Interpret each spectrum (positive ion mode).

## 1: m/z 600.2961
(76.0222, 32%) C2H6NS+
(89.0610, 4%) C4H9O2+
(116.0168, 9%) C4H6NOS+
(144.0133, 10%)
(162.0219, 54%)
(179.0485, 100%)
(180.0541, 6%)
(233.0590, 14%)
(245.0624, 5%) C5H13N2O9+
(257.1936, 5%) C15H29OS+
(273.1872, 3%)
(275.2005, 35%)
(276.2043, 9%)
(293.2109, 18%)
(294.2187, 5%) C16H28N3O2+
(308.0909, 23%) C10H18N3O6S+
(368.2327, 7%)
(453.2514, 5%)
Call: Ion formula probably C28H46N3O9S+. Retention 3.7 min.

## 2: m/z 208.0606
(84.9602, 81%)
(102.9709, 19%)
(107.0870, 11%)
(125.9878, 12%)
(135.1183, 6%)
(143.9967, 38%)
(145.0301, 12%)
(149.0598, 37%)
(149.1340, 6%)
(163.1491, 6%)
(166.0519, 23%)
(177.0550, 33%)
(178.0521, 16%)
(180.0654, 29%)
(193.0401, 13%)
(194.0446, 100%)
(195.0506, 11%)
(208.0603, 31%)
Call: Ion formula probably C10H10NO4+. Retention 3.5 min.

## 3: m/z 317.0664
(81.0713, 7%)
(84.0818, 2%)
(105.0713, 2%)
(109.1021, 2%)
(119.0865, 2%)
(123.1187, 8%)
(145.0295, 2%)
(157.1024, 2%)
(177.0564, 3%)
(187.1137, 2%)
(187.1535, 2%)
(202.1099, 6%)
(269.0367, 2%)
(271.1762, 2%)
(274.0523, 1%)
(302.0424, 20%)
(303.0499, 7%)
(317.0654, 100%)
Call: The ion is C16H13O7+. Retention 3.4 min.

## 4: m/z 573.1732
(95.0866, 8%) C7H11+
(123.1180, 6%) C9H15+
(156.8295, 7%)
(177.0569, 26%)
(186.0317, 9%) C11H6O3+•
(202.0599, 57%) C10H11NaO3+•
(230.0586, 46%) C13H10O4+•
(231.0640, 9%)
(296.9988, 7%)
(393.0996, 12%) C22H17O7+
(409.1297, 10%) C23H21O7+
(573.1729, 100%) precursor
Call: Ion formula probably C30H30NaO10+. Retention 4.2 min.

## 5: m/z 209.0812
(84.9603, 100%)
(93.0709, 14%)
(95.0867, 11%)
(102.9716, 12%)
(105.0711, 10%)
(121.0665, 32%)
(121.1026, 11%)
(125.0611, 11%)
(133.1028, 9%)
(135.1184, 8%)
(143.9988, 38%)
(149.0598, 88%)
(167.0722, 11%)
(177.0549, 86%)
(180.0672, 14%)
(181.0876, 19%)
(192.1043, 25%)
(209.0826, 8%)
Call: The ion is C11H13O4+. Retention 3.9 min.

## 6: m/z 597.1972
(119.0509, 10%)
(147.0441, 100%) C9H7O2+
(148.0495, 11%)
(181.0530, 6%)
(207.0685, 6%)
(225.0787, 3%)
(401.1310, 7%)
(433.1548, 8%)
Call: Ion formula probably C31H33O12+. Retention 4.0 min.

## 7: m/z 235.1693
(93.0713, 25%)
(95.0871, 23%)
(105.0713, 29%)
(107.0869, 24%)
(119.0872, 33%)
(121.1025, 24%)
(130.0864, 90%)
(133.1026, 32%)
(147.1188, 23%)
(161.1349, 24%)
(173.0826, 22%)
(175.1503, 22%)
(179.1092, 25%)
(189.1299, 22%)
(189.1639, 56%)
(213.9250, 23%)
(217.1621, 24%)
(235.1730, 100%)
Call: Losses from the precursor: CH2O2 to 189.1639. No formula scored well. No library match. Retention 3.5 min.

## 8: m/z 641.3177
(81.0713, 2%)
(89.0608, 3%)
(107.0865, 3%)
(127.0406, 8%)
(201.1667, 2%)
(205.1617, 2%)
(217.1619, 2%)
(229.1614, 2%)
(257.2296, 3%)
(285.2214, 49%) C20H29O+
(286.2293, 12%) C20H30O+•
(303.2315, 100%) C20H31O2+
(304.2350, 28%)
(305.2409, 3%)
Call: Ion formula probably C32H49O13+. Retention 3.7 min.

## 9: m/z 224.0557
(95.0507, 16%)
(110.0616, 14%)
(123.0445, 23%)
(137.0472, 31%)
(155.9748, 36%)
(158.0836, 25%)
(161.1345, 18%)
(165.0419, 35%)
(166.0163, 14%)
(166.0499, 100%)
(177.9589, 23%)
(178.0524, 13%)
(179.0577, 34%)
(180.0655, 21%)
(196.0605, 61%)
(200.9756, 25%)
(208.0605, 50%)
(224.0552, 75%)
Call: The ion is C10H10NO5+. This scan alone may not settle the call. Retention 3.3 min.

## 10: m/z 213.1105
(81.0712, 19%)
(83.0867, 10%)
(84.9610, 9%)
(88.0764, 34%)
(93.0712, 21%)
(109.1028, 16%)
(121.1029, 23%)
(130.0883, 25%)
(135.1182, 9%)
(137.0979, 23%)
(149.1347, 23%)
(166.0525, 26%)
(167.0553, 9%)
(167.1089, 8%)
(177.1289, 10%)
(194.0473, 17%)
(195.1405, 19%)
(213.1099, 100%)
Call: Fragments with one fitting formula: 88.0764 C4H10NO+. No formula scored well. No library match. Retention 3.4 min.

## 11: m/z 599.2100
(76.0230, 8%)
(85.0294, 2%)
(119.0506, 8%)
(127.0401, 3%)
(147.0440, 100%) C9H7O2+
(148.0495, 12%)
(155.0714, 6%) C8H11O3+
(162.0242, 8%)
(177.0924, 4%)
(179.0509, 19%)
(179.0727, 4%)
(181.0499, 22%) C9H9O4+
(191.0724, 6%)
(257.1931, 2%)
(275.2053, 7%)
(371.1125, 45%) C20H19O7+
(372.1154, 15%)
(387.1497, 4%)
Call: Ion formula probably C31H35O12+. Another ion of the same compound would help confirm this. Retention 3.6 min.

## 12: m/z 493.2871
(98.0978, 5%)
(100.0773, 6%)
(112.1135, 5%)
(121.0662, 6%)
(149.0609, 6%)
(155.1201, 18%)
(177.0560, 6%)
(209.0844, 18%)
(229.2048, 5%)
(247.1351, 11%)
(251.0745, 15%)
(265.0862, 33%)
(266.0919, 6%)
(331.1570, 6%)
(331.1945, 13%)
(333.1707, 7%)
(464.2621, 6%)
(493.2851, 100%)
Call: No formula scored well. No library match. Retention 3.4 min.

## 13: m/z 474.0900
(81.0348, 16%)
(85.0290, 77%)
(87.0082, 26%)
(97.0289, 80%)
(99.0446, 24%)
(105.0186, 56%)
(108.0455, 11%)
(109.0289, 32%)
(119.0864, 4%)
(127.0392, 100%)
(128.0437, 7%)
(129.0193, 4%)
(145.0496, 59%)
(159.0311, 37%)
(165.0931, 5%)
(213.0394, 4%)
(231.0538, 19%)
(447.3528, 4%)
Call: Fragments with one fitting formula: 109.0289 C6H5O2+, 108.0455 C6H6NO+, 105.0186 C3H5O4+, 99.0446 C5H7O2+, 97.0289 C5H5O2+, 87.0082 C3H3O3+, 85.0290 C4H5O2+. No formula scored well. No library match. Retention 3.8 min.

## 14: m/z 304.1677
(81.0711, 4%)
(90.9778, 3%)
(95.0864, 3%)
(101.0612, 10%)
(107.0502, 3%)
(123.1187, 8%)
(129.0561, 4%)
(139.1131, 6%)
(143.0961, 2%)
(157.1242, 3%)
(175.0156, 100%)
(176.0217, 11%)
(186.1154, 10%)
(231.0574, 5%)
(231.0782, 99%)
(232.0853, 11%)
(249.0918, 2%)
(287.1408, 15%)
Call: Formula candidates: C14H27NO4P+, score 0.63. Assuming C14H27NO4P+: assigned ions: 287.1408 C14H24O4P+, 231.0782 C10H16O4P+, 175.0156 C6H8O4P+, 139.1131 C9H15O+, 81.0711 C6H9+. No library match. Retention 4.0 min.

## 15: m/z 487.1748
(91.0555, 4%)
(119.0494, 12%) C8H7O+
(133.0871, 2%)
(147.0440, 100%) C9H7O2+
(148.0494, 8%)
(263.1087, 3%)
(291.1019, 19%) C19H15O3+
(292.1093, 4%)
(323.1329, 10%)
Call: Likely formula C29H26O7 ([M+H]+, ion C29H27O7+). Retention 3.7 min.

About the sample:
Source: Zea mays
Acquired on: Q-Exactive
This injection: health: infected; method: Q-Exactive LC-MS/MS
Dataset: 3D-Maize I
Keywords: Maize, Metabolomics, LC-MS/MS
